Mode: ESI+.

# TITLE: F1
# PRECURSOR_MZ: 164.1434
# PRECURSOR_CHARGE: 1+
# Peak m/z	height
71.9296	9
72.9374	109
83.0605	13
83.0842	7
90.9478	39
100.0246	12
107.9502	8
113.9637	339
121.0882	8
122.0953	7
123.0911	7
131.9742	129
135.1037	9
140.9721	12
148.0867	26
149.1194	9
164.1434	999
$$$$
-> Reads as inorganic or metal-containing ion. Confidence 0.80. Retention 456 s.

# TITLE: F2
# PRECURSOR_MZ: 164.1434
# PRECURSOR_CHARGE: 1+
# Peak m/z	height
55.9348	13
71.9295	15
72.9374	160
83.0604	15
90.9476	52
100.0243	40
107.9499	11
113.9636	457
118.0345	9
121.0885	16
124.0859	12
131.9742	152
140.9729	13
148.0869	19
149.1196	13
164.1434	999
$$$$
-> Reads as inorganic or metal-containing ion. Confidence 0.80. Retention 435 s.

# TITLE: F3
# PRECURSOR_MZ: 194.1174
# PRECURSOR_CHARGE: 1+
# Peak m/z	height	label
58.0655	184	C3H8N+
70.9421	24
70.9582	27
71.9405	20
71.9521	114
107.0491	29	C7H7O+ (loss of C4H9NO)
111.9683	195
111.9845	35
112.9667	84
112.9781	39
129.9788	62
130.9663	65
130.9773	36
130.9889	33
135.0439	633	C8H7O2+ (loss of C3H9N)
136.0474	31
148.9769	125
194.1174	999	C11H16NO2+ precursor
$$$$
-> C11H16NO2+; most likely C11H16NO2 as [M]+. No structure assigned. Confidence 0.75. Retention 465 s.
Chance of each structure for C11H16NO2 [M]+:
  (4-carboxyphenyl)methyl-trimethylazanium, C[N+](C)(C)Cc1ccc(C(=O)O)cc1, p=53%
  none of these, p=47%

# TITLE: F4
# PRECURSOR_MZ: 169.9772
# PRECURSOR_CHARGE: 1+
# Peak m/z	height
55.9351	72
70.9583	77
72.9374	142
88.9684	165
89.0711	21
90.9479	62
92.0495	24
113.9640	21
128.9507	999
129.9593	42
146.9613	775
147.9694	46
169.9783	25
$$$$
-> Reads as inorganic or metal-containing ion. Confidence 0.80. Retention 465 s.

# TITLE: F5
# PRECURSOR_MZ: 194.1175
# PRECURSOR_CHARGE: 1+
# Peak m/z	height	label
58.0656	157	C3H8N+
70.9421	30
71.9405	21
71.9522	134
107.0490	34	C7H7O+ (loss of C4H9NO)
111.9683	171
112.9667	50
112.9782	60
129.9792	72
130.9663	47
130.9774	27
130.9887	71
135.0440	617	C8H7O2+ (loss of C3H9N)
136.0475	25
148.9771	110
194.1175	999	C11H16NO2+ precursor
$$$$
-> C11H16NO2+; most likely C11H16NO2 as [M]+. No structure assigned. Confidence 0.75. Retention 433 s.
Chance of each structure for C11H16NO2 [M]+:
  (4-carboxyphenyl)methyl-trimethylazanium, C[N+](C)(C)Cc1ccc(C(=O)O)cc1, p=53%
  none of these, p=47%

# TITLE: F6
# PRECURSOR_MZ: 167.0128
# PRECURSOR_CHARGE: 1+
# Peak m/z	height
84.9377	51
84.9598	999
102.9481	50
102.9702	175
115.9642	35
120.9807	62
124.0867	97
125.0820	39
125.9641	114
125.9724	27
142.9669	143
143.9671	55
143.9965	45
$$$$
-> Reads as inorganic or metal-containing ion. Confidence 0.80. Retention 444 s.

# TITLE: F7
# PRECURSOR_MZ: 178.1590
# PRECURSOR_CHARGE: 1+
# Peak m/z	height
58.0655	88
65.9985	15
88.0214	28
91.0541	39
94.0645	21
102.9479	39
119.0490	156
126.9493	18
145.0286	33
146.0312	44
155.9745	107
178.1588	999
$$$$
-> Ion formula probably C12H20N+. Retention 447 s.

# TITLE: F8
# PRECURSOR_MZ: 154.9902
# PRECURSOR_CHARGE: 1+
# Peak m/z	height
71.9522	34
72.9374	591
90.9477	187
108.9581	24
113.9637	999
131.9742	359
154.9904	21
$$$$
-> Reads as inorganic or metal-containing ion. Confidence 0.80. Retention 433 s.

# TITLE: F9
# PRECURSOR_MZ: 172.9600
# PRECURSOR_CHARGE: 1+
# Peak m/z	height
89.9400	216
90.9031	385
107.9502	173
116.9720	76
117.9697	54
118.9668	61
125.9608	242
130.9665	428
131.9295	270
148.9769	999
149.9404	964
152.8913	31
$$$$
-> Reads as inorganic or metal-containing ion. Confidence 0.80. Retention 444 s.

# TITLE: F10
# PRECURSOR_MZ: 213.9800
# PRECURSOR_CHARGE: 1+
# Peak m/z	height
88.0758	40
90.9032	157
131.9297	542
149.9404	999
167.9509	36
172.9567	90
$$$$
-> Reads as inorganic or metal-containing ion. Confidence 0.80. Retention 458 s.

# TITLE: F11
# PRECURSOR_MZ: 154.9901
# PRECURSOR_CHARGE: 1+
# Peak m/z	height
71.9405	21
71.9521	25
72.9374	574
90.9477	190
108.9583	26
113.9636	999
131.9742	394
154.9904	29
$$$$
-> Reads as inorganic or metal-containing ion. Confidence 0.80. Retention 458 s.

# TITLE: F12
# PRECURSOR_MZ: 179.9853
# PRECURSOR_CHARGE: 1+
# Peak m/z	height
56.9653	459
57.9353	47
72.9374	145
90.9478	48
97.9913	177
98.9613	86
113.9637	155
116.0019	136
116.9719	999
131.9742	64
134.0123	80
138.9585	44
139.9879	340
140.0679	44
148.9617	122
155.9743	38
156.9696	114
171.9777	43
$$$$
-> Reads as inorganic or metal-containing ion. Confidence 0.80. Retention 455 s.

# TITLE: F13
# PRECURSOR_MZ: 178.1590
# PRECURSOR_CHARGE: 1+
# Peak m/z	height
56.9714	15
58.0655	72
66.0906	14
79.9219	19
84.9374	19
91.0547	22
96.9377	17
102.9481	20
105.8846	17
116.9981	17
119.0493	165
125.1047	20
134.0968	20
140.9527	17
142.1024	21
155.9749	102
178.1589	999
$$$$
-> Ion formula probably C12H20N+. Retention 457 s.

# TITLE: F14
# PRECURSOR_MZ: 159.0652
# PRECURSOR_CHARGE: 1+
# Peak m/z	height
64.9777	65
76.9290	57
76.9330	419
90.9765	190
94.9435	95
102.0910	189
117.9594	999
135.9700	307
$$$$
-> Reads as inorganic or metal-containing ion. Confidence 0.80. Retention 454 s.

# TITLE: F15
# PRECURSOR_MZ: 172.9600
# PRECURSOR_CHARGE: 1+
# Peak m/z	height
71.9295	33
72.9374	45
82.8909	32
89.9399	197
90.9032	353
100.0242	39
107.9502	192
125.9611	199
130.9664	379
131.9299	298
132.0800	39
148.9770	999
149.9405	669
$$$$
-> Reads as inorganic or metal-containing ion. Confidence 0.80. Retention 432 s.

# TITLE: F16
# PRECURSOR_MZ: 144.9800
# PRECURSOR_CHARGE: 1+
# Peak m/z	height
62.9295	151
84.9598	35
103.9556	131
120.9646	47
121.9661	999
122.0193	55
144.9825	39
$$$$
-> Reads as inorganic or metal-containing ion. Confidence 0.80. Retention 439 s.

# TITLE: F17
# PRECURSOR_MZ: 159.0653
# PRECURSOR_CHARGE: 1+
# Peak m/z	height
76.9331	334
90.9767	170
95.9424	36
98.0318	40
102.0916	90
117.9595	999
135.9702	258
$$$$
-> Reads as inorganic or metal-containing ion. Confidence 0.80. Retention 443 s.

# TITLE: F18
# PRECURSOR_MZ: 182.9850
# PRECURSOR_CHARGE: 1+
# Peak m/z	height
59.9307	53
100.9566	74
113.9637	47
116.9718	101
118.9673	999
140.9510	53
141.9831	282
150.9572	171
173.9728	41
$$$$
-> Reads as inorganic or metal-containing ion. Confidence 0.80. Retention 451 s.

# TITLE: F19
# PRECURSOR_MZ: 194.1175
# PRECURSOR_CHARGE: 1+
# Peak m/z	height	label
58.0656	205	C3H8N+
70.9420	42
70.9582	14
71.9405	23
71.9521	156
107.0492	20
111.9683	180
111.9844	35
112.9667	64
112.9784	66
129.9788	76
130.9671	70
130.9774	32
130.9885	57
135.0439	616	C8H7O2+ (loss of C3H9N)
136.0475	32
148.9772	119
194.1174	999	C11H16NO2+ precursor
$$$$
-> C11H16NO2+; most likely C11H16NO2 as [M]+. No structure assigned. Confidence 0.75. Retention 443 s.
Chance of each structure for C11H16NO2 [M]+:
  (4-carboxyphenyl)methyl-trimethylazanium, C[N+](C)(C)Cc1ccc(C(=O)O)cc1, p=53%
  none of these, p=47%

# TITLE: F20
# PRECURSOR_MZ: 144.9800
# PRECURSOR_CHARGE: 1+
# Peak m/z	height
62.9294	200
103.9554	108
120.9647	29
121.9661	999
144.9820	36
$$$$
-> Reads as inorganic or metal-containing ion. Confidence 0.80. Retention 461 s.

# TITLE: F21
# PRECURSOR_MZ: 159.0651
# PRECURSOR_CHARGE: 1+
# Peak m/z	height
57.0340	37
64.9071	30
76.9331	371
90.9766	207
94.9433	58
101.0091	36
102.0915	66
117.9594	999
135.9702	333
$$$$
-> Reads as inorganic or metal-containing ion. Confidence 0.80. Retention 465 s.

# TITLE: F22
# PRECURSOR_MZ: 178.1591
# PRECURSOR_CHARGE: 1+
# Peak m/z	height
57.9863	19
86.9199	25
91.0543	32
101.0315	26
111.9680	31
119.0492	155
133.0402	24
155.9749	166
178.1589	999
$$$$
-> Ion formula probably C12H20N+. A better scan would help confirm this. Retention 433 s.

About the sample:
Source: Rattus
MS platform: Q Exactive
Preparation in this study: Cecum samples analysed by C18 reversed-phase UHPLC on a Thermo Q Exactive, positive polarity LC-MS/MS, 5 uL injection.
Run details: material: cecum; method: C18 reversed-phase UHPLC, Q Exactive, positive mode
Data set: SEED - Rat Cecum
